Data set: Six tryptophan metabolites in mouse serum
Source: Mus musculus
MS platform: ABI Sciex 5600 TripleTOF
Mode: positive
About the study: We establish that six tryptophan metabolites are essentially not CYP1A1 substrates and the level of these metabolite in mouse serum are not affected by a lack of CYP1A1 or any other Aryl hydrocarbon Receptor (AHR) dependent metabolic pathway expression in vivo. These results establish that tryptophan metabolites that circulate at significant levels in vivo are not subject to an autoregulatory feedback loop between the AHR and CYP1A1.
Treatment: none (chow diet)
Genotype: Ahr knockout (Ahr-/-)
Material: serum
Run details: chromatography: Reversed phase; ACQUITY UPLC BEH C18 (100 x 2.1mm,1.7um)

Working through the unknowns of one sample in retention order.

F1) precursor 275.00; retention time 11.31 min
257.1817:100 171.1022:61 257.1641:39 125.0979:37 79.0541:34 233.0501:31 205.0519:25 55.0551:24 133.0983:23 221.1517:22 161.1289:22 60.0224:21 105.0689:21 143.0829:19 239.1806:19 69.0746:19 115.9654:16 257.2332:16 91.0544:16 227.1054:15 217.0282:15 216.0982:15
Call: No annotation.

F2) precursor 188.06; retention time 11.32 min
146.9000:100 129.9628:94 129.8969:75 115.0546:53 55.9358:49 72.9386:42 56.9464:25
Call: Reads as inorganic or metal-containing ion. A better scan would help confirm this. Confidence 0.78.

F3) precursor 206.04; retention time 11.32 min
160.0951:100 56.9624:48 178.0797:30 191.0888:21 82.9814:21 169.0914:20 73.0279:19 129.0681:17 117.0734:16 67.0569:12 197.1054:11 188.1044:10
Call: Reads as inorganic or metal-containing ion. A better scan would help confirm this. Confidence 0.78.

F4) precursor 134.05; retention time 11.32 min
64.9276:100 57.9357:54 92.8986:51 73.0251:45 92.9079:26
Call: Reads as inorganic or metal-containing ion. A better scan would help confirm this. Confidence 0.78.

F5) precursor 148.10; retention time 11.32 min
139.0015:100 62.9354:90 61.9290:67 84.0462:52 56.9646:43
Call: Reads as inorganic or metal-containing ion. A better scan would help confirm this. Confidence 0.78.

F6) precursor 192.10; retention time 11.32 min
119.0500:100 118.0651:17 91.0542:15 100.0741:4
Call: Reads as inorganic or metal-containing ion. A better scan would help confirm this. Confidence 0.78.

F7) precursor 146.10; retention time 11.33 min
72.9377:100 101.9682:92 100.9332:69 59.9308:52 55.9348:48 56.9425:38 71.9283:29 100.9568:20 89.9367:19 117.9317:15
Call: Reads as inorganic or metal-containing ion. Confidence 0.80.

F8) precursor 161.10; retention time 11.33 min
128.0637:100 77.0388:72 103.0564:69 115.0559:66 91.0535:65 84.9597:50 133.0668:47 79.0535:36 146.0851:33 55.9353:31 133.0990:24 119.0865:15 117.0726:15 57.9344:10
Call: Reads as inorganic or metal-containing ion. A better scan would help confirm this. Confidence 0.78.

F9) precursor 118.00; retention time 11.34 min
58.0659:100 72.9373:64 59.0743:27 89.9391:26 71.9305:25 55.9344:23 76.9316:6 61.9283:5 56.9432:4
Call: Reads as inorganic or metal-containing ion. Confidence 0.80.

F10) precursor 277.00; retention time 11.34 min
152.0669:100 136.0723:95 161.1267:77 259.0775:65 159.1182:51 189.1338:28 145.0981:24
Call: Reads as inorganic or metal-containing ion. A better scan would help confirm this. Confidence 0.78.

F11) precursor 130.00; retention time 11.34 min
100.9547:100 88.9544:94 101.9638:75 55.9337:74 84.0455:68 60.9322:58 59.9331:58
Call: Reads as inorganic or metal-containing ion. Confidence 0.80.

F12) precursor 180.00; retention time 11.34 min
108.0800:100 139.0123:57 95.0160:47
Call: Reads as inorganic or metal-containing ion. A better scan would help confirm this. Confidence 0.78.

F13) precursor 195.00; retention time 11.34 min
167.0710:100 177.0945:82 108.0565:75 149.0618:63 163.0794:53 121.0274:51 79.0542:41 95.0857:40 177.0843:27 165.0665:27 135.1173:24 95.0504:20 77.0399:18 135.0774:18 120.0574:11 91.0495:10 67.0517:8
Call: Not annotated.

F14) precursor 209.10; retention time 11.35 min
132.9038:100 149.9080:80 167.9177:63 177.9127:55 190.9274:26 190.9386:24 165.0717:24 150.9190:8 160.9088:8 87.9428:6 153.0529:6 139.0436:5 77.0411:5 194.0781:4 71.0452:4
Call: Reads as inorganic or metal-containing ion. Confidence 0.80.

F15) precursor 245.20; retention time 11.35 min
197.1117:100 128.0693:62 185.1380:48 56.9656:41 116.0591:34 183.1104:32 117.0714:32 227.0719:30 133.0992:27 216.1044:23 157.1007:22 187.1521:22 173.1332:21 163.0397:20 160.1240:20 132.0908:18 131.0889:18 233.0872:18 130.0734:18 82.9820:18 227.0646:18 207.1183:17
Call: Reads as inorganic or metal-containing ion. A better scan would help confirm this. Confidence 0.78.
